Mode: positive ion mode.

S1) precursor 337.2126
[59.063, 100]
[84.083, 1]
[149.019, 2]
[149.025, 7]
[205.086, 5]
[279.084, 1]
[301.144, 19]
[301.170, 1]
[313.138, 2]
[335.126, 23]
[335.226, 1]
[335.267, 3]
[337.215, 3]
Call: Reads as metal adduct ion. Retention time: 6 s.

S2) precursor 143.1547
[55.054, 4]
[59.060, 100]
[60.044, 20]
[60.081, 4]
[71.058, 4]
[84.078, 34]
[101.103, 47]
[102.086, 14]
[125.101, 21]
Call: Small ions: 59.060 C2H7N2+. Retention time: 14 s.

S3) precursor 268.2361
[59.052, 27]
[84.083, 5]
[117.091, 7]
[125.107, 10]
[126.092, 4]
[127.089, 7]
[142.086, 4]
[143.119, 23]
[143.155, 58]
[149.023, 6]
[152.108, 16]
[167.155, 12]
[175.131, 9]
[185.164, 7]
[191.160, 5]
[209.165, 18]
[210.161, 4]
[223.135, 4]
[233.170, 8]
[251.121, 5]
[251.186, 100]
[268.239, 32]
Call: Losses from the precursor: C3H9N to 209.165. Small ions: 143.155 C8H19N2+, 125.107 C7H13N2+. Retention time: 15 s.

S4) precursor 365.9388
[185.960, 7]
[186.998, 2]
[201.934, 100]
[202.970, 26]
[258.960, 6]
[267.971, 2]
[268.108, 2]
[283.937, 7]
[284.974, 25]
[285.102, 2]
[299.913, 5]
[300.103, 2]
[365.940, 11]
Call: Reads as inorganic or metal-containing ion. Retention time: 24 s.

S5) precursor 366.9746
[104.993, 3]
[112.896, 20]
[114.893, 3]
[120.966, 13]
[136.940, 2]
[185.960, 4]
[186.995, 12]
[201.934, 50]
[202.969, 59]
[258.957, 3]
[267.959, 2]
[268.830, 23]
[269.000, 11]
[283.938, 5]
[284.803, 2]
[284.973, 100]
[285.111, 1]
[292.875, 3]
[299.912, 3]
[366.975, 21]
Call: Reads as inorganic or metal-containing ion. Retention time: 24 s.

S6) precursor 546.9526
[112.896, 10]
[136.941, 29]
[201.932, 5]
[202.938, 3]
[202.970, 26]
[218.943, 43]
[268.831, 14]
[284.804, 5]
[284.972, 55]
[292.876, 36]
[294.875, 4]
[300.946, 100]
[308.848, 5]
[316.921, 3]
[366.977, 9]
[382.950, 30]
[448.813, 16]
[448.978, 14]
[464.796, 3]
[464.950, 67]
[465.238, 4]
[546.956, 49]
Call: Reads as inorganic or metal-containing ion. Retention time: 24 s.

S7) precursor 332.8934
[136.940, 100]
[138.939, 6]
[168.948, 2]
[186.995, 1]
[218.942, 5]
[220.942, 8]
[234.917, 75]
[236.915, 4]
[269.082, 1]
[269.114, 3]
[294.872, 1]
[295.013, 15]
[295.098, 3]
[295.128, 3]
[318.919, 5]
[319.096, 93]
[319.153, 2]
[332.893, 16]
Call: Reads as inorganic or metal-containing ion. Retention time: 26 s.

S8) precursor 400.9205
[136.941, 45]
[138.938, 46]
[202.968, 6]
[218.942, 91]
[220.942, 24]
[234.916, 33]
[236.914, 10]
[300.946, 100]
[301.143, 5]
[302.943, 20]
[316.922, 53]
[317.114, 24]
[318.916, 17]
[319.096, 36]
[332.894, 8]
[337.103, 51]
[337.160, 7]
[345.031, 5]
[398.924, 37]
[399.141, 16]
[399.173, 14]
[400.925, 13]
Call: Reads as inorganic or metal-containing ion. Retention time: 26 s.

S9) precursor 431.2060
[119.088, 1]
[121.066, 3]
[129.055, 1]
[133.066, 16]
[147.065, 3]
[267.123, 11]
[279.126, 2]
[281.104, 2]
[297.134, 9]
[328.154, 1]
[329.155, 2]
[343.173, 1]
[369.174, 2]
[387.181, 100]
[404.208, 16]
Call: Likely formula C24H30O7 ([M+H]+, ion C24H31O7+). This scan alone may not settle the call. Retention time: 31 s.
Annotated peaks: 387.181 = C22H27O6+ (C2H4O lost) | 297.134 = C15H21O6+ | 267.123 = C14H19O5+ | 133.066 = C9H9O+

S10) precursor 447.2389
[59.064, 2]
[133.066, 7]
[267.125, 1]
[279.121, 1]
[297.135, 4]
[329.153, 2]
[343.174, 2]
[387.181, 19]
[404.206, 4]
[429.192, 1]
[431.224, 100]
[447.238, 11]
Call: Formula candidates: C26H31N4O3+ (76% of fragment height). Retention time: 32 s.

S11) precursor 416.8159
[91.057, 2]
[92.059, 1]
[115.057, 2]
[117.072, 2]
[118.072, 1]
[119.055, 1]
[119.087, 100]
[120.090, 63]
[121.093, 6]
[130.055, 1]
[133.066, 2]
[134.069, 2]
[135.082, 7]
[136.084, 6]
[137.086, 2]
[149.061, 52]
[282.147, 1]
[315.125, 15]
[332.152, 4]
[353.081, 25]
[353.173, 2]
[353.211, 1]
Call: Small ions: 135.082 C9H11O+, 119.087 C9H11+. Retention time: 39 s.

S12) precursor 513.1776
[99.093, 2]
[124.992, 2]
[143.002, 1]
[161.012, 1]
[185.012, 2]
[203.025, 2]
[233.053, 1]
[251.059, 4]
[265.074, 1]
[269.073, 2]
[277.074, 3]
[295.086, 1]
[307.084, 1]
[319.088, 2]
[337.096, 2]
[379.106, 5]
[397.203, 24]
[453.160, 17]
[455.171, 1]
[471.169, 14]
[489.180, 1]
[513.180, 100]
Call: Losses from the precursor: C2H2O to 471.169, C2H4O2 to 453.160. Small ions: 99.093 C5H11N2+. Retention time: 42 s.

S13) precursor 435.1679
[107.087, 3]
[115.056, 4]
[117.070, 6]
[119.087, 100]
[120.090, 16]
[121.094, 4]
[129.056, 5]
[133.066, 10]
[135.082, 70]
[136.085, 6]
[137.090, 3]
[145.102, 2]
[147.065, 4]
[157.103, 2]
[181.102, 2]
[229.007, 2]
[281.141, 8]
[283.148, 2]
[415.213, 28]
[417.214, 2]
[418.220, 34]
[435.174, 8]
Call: Small ions: 135.082 C9H11O+, 119.087 C9H11+, 117.070 C9H9+. Retention time: 44 s.

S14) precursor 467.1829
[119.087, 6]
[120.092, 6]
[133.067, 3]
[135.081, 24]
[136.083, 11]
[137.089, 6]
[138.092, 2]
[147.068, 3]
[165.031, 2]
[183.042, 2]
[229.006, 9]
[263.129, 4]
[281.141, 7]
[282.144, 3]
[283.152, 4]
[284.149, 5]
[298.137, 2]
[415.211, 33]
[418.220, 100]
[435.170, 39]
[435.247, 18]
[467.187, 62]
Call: Small ions: 135.081 C9H11O+, 119.087 C9H11+. Retention time: 44 s.

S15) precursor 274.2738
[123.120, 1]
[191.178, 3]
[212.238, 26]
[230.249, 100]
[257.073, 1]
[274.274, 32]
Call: Likely formula C16H35NO2 ([M+H]+, ion C16H36NO2+). Retention time: 51 s.
Candidates for C16H32O2 [M+NH4]+, with the chance of each: Palmitic acid, CCCCCCCCCCCCCCCC(=O)O 0.11 | other 0.89
Annotated peaks: 274.274 = C16H36NO2+ (precursor) | 230.249 = C14H32NO+ (C2H4O lost) | 212.238 = C14H30N+ (C2H6O2 lost)

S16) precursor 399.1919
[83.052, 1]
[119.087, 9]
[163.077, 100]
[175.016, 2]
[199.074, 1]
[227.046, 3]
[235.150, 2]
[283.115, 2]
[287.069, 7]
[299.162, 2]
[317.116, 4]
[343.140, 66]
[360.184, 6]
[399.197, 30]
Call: Formula candidates: C22H27N2O5+ (86% of fragment height). Retention time: 54 s.

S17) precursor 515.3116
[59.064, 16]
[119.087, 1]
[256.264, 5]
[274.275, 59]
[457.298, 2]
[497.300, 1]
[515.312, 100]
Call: Formula candidates: C29H43N2O6+ (77% of fragment height). Retention time: 63 s.

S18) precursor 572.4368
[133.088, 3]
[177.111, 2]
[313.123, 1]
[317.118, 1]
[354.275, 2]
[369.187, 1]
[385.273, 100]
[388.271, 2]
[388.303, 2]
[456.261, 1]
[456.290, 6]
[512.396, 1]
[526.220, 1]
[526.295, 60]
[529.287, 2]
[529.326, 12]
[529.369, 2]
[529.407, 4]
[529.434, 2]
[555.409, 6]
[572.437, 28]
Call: Tentative composition C28H62NO10+. The call may need more than this one scan. Some main peaks are unassigned, so the spectrum may be mixed. Retention time: 68 s.

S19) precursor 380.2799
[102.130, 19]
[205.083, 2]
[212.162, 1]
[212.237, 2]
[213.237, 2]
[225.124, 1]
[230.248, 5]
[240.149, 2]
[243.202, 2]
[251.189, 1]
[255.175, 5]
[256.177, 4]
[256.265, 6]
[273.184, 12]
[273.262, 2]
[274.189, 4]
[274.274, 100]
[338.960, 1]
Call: Formula candidates: C22H38NO4+ (41% of fragment height). If C22H38NO4+: peaks explained: 256.265 C16H34NO+, 230.248 C14H32NO+. Retention time: 72 s.

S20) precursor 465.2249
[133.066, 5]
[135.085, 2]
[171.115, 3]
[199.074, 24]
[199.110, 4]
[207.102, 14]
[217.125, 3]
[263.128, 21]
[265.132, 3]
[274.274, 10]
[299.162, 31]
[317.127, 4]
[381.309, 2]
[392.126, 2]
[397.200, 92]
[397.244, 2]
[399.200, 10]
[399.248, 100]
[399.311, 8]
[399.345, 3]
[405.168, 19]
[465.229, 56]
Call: Formula candidates: C20H37N2O8S+ (80% of fragment height). Retention time: 72 s.

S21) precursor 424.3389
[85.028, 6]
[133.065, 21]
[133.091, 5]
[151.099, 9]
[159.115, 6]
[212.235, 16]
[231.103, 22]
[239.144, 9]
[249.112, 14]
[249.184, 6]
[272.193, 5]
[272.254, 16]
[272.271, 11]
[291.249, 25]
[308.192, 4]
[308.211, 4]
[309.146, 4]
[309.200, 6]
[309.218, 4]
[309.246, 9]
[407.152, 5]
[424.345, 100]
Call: Small ions: 85.028 C4H5O2+. Retention time: 75 s.

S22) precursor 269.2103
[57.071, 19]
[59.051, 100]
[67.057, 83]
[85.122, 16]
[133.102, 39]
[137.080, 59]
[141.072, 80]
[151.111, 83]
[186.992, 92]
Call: Small ions: 57.071 C4H9+. Retention time: 79 s.

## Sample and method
Organism: Mus musculus
Material: retinal tissue
Sex: male
Time: 1 year old
Method: QTOF positive mode
Title: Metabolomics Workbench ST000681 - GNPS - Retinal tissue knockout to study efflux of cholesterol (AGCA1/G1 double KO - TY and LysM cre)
